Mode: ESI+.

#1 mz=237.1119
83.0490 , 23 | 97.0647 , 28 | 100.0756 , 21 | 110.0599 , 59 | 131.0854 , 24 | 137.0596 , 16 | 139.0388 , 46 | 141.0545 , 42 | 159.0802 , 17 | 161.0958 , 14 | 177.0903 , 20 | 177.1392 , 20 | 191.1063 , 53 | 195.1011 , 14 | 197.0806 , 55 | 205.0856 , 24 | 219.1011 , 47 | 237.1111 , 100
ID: Likely formula C13H16O4 ([M+H]+, ion C13H17O4+). Confidence 0.84. Retention 195 s.
Peaks:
- m/z 237.1111 precursor
- m/z 219.1011 C13H15O3+ loss of H2O
- m/z 205.0856 C12H13O3+ loss of CH4O
- m/z 197.0806 C10H13O4+ loss of C3H4
- m/z 195.1011 C11H15O3+ loss of C2H2O
- m/z 191.1063 C12H15O2+ loss of CH2O2
- m/z 177.0903 C11H13O2+ loss of C2H4O2
- m/z 161.0958 C11H13O+ loss of C2H4O3
- m/z 159.0802 C11H11O+ loss of C2H6O3
- m/z 141.0545 C7H9O3+ loss of C6H8O
- m/z 139.0388 C7H7O3+ loss of C6H10O
- m/z 137.0596 C8H9O2+
- m/z 131.0854 C10H11+
- m/z 97.0647 C6H9O+
- m/z 83.0490 C5H7O+
Chance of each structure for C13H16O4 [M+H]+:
- 5% COc1cc(C=CC(C)=CCO)oc(=O)c1C (in silico)
- 4% CC=C(C)C1OC1c1cc(OC)c(C)c(=O)o1 (in silico)
- 4% COC1=C(C)C(=O)C(C)(C2=CC(=O)OC2)CC1
- 87% none of these

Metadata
Species: Alternaria
Acquired on: Q Exactive
Preparation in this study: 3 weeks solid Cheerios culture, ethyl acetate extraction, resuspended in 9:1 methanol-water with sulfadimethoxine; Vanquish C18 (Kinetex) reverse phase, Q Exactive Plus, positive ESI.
Extract: ethyl acetate
Material: fungal culture extract
Method: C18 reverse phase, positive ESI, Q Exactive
Time: 3 weeks
Data set: Chemical and Genetic Fungal Diversity
